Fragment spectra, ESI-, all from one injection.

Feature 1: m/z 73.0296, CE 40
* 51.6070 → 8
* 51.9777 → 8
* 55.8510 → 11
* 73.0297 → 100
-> Best ion formula, uncertain: C3H5O2-. Possibly formed in the source. The spectrum may be mixed. Observed at 8.3 min.

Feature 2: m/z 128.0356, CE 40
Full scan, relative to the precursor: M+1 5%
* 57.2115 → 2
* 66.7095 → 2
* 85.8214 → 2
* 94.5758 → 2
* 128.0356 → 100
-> The ion is C5H6NO3-. This scan alone may not settle the call. Observed at 8.4 min.

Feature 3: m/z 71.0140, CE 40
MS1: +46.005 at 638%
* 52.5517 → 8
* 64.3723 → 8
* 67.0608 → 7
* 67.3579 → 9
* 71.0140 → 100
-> The ion is C3H3O2-. Possibly formed in the source. Observed at 8.4 min.

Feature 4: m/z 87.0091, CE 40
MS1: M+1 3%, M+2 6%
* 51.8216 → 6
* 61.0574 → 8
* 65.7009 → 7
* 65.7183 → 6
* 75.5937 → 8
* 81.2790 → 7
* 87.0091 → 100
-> Best ion formula, uncertain: C3H3O3-. This scan alone may not settle the call. Observed at 8.4 min.

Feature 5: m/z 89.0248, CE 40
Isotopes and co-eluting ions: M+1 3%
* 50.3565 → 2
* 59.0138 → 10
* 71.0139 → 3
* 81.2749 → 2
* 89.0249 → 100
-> Likely formula C3H6O3 ([M-H]-, ion C3H5O3-). Observed at 8.5 min.
Structure candidates for C3H6O3 [M-H]-, most likely first: Glyceraldehyde, O=CC(O)CO (28%); 3-hydroxypropionic acid, O=C(O)CCO (16%); Lactic acid, CC(O)C(=O)O (5%); something else (51%)
Peak assignments: 89.0249 precursor; 71.0139 C3H3O2- (H2O lost); 59.0138 C2H3O2- (CH2O lost)

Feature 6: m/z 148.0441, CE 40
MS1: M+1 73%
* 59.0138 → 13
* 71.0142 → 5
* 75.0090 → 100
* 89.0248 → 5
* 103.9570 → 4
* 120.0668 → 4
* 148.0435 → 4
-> By mass alone: 59.0138 C2H3O2-. Formula: undetermined. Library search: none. Observed at 8.5 min.

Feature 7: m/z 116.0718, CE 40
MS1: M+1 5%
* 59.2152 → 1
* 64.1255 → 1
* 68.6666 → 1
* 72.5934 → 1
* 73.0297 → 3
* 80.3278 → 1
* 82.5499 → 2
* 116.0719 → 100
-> The ion is C5H10NO2-. This scan alone may not settle the call. Observed at 8.6 min.

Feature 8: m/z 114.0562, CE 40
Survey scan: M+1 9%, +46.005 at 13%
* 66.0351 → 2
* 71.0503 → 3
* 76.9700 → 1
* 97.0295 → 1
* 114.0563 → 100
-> Likely formula C5H9NO2 ([M-H]-, ion C5H8NO2-). Observed at 8.6 min.
Structure candidates for C5H9NO2 [M-H]-, most likely first: Allylglycine, C=CCC(N)C(=O)O (5%); 4,4-dimethyl-1,2-oxazolidin-3-one, CC1(C)CONC1=O (3%); [(1S,2S)-2-methylcyclopropyl] carbamate, CC1CC1OC(N)=O (3%); something else (89%)
Peak assignments: 114.0563 precursor; 97.0295 C5H5O2- (NH3 lost); 71.0503 C4H7O- (HNCO lost); 66.0351 C4H4N- (CH4O2 lost)

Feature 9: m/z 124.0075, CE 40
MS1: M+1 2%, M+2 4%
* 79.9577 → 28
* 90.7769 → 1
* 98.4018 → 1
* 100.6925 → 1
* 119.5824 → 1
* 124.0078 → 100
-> Likely formula C2H7NO3S ([M-H]-, ion C2H6NO3S-). Observed at 8.7 min.
Structure candidates for C2H7NO3S [M-H]-, most likely first: Taurine, NCCS(=O)(=O)O (30%); something else (70%)

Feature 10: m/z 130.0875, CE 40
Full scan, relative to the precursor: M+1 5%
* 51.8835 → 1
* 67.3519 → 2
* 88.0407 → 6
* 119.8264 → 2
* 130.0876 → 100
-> Likely formula C6H13NO2 ([M-H]-, ion C6H12NO2-). This scan alone may not settle the call. Observed at 8.7 min.
Peak assignments: 130.0876 precursor; 88.0407 C3H6NO2- (C3H6 lost)

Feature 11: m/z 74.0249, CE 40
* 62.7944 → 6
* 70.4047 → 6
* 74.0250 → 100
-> The ion is C2H4NO2-. Possibly formed in the source. Observed at 8.8 min.

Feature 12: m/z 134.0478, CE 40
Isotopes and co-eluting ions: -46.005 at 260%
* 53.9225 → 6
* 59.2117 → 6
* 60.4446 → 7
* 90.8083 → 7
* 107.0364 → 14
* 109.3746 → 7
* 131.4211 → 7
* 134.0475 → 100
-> The ion is C5H4N5-. Observed at 8.9 min.

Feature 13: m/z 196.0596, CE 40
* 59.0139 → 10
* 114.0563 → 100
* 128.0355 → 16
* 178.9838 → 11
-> By mass alone: 128.0355 C5H6NO3-, 114.0563 C5H8NO2-, 59.0139 C2H3O2-. Formula: undetermined. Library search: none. Observed at 8.9 min.

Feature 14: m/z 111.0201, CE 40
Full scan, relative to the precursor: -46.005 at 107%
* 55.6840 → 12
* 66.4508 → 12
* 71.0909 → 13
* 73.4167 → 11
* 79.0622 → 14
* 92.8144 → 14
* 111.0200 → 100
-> The ion is C4H3N2O2-. This scan alone may not settle the call. Observed at 9.0 min.

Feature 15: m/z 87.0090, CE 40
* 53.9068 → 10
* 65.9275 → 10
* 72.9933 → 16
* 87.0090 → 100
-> The ion is C3H3O3-. Observed at 9.0 min.

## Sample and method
Species: Mus musculus
Mass spectrometer: Thermo Q Exactive Plus Orbitrap
Material: bone marrow-derived macrophages
Genotype: wild type
Treatment: untreated
Sample: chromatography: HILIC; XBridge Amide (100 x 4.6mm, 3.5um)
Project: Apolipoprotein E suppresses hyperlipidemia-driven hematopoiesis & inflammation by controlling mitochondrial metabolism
